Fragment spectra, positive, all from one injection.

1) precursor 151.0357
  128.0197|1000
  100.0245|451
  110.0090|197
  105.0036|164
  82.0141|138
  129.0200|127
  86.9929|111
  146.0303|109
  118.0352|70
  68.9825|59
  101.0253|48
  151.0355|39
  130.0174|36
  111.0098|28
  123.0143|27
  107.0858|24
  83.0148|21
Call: Reads as magnesium adduct ion (MgC5H7N2O2+). RT = 180 s

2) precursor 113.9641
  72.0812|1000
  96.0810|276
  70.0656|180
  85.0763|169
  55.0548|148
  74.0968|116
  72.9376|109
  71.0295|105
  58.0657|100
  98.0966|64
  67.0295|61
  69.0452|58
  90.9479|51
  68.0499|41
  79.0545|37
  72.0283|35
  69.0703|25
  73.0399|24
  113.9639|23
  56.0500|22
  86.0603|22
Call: No annotation. RT = 181 s

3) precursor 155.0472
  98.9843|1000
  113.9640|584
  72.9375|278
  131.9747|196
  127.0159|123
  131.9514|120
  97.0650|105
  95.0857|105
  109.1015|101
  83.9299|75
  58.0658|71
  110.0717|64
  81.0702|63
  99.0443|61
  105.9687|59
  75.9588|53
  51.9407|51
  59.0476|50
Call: [M+H]+ of C4H11O4P, probably Diethyl hydrogen phosphate, CCOP(=O)(O)OCC. Much of the strong signal is not assigned to this ion. RT = 184 s

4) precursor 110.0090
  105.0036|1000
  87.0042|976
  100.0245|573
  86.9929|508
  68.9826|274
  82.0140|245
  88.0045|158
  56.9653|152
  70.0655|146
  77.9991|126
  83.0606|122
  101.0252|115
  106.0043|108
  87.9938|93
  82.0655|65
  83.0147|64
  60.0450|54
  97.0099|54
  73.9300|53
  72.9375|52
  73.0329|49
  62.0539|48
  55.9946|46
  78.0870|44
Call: Reads as magnesium adduct ion (MgC3H4NO2+). RT = 184 s

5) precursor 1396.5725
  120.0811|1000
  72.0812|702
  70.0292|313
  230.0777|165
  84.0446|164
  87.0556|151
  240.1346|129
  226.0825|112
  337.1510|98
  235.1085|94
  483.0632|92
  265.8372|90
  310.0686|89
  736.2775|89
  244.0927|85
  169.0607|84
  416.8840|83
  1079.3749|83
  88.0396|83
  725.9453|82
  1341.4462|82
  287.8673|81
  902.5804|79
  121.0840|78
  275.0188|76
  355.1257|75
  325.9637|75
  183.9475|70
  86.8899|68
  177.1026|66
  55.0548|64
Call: Fragments with one fitting formula: 169.0607 C7H9N2O3+, 120.0811 C8H10N+, 88.0396 C3H6NO2+, 87.0556 C3H7N2O+, 84.0446 C4H6NO+, 72.0812 C4H10N+, 70.0292 C3H4NO+, 55.0548 C4H7+. RT = 186 s

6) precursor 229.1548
  186.1495|1000 "C10H20NO2+"
  154.1230|888 "C9H16NO+"
  109.1012|312 "C8H13+"
  155.1262|173
  187.1531|164
  137.0965|141 "C9H13O+"
  56.0500|125 "C3H6N+"
  147.1172|97
  109.0652|88 "C7H9O+"
  95.0856|85 "C7H11+"
  180.1615|76
  69.0703|76 "C5H9+"
  80.9484|69
  212.9685|62
  182.1774|61
  184.9601|61
  144.1068|61
  126.0438|59
Call: C11H21N2O3+; most likely C11H20N2O3 as [M+H]+. No structure assigned. RT = 188 s.
Chance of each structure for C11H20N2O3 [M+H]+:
- Desthiobiotin methyl ester, COC(=O)CCCCCC1NC(=O)NC1C, p=0.30
- something else, p=0.70

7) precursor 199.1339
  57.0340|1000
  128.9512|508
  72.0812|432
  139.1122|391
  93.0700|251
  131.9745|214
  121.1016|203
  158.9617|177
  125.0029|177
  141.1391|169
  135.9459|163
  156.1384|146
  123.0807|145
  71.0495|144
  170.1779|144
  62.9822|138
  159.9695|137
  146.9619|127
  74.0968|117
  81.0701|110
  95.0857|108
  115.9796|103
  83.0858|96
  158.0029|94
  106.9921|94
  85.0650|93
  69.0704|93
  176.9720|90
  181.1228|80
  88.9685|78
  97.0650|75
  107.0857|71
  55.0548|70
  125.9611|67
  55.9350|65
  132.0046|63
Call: Tentative composition C11H19O3+. Much of the strong signal is not assigned to this ion. RT = 190 s

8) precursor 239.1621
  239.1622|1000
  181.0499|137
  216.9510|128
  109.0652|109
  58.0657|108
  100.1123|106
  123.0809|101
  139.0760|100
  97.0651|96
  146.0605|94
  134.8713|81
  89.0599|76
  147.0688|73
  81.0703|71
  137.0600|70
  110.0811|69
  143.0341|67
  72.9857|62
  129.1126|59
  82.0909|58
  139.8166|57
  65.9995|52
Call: The ion is C12H24NaO3+. Another ion of the same compound would help confirm this. RT = 193 s

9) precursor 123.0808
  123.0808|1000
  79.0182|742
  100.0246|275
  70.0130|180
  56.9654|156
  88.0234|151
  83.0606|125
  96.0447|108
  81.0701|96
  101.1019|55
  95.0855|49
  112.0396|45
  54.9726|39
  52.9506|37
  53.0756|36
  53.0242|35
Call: C8H11O+; most likely C8H10O as [M+H]+. No structure assigned. RT = 193 s

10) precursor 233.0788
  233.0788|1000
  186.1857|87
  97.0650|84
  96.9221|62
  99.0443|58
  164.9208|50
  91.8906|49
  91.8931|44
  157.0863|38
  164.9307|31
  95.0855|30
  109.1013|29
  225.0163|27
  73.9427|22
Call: The ion is C11H14NaO4+. A better scan would help confirm this. RT = 193 s

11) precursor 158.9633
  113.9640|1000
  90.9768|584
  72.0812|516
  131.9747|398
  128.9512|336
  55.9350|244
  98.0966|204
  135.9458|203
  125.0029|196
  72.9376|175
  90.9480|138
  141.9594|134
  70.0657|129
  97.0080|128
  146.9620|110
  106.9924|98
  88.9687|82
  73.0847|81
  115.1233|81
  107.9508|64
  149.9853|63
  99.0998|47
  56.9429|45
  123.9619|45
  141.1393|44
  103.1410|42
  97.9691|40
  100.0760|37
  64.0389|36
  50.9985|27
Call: Reads as inorganic or metal-containing ion. A better scan would help confirm this. RT = 194 s

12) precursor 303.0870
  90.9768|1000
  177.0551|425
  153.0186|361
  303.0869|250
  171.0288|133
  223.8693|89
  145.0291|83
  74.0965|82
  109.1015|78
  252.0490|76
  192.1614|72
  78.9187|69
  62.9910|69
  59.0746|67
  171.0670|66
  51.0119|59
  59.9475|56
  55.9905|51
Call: C16H15O6+; most likely C16H14O6 as [M+H]+. No structure assigned. RT = 194 s

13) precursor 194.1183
  194.1182|1000 "C11H16NO2+ precursor"
  135.0445|508 "C8H7O2+"
  58.0657|169 "C3H8N+"
  135.1171|114 "C10H15+"
  130.0172|88
  172.9778|77
  89.0598|62
  131.9512|42
  149.9618|34
  136.0480|28
  126.9725|26
  109.9588|22
  126.1275|22
  133.0862|21
  131.0211|20
  128.8707|20
  98.0606|19
  116.1261|17
  75.8932|17
Call: Tentative composition C11H16NO2+. RT = 195 s.
Chance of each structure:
- (3-carboxyphenyl)methyl-trimethylazanium, C[N+](C)(C)Cc1cccc(C(=O)O)c1 as [M]+, p=0.34
- (4-carboxyphenyl)methyl-trimethylazanium, C[N+](C)(C)Cc1ccc(C(=O)O)cc1 as [M]+, p=0.12
- 1,3-Benzodioxolylbutanamine, CCC(N)Cc1ccc2c(c1)OCO2 as [M+H]+, p=0.05
- something else, p=0.49

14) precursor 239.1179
  239.1183|1000 "C15H15N2O+ precursor"
  146.0605|434 "C9H8NO+"
  147.0684|258 "C9H9NO+•"
  123.0807|125 "C8H11O+"
  181.0500|103
  198.0921|100 "C13H12NO+"
  100.1122|89
  60.0813|87
  135.0445|80
  225.1025|76 "C14H13N2O+"
  118.0656|75 "C8H8N+"
  160.0760|74 "C10H10NO+"
  211.1236|69 "C14H15N2+"
  89.0599|66
  224.0953|65 "C14H12N2O+•"
  147.0634|63
  58.0657|60 "C3H8N+"
  90.9767|55
  91.8910|55
  137.0604|51
  234.9622|42
  84.9598|38
  232.8904|38
  203.1440|36
  111.1479|35
  87.8937|34
  121.1012|33
  75.0163|33
  194.8447|31
  51.9195|26
Call: C15H15N2O+; most likely C15H14N2O as [M+H]+. No structure assigned. A better scan would help confirm this. RT = 196 s.
Chance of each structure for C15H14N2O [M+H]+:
- Semaxanib, Cc1cc(C)c(C=C2C(O)=Nc3ccccc32)[nH]1, p=0.11
- something else, p=0.89

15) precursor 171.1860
  100.1123|1000 "C6H14N+"
  142.1469|462
  171.1859|144 "C10H23N2+ precursor"
  88.9528|120
  113.1076|113 "C6H13N2+"
  72.0812|100 "C4H10N+"
  101.1156|62
  128.1437|58 "C8H18N+"
  86.0966|47 "C5H12N+"
  148.9774|38
  143.1504|34
  111.0807|23
  89.0711|22
  72.0448|21
  55.0548|21
Call: C10H23N2+; most likely C10H22N2 as [M+H]+. No structure assigned. RT = 197 s.
Chance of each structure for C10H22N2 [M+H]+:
- N,N,N',N'-tetraethylethene-1,2-diamine, CCN(C=CN(CC)CC)CC, p=0.17
- something else, p=0.83

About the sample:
Organism: Homo sapiens
Acquired on: Q Exactive
Study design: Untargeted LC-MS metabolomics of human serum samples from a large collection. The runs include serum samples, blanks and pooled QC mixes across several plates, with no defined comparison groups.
Sample: material: serum
Title: U19 T1000 Serum Untargeted Metabolomics
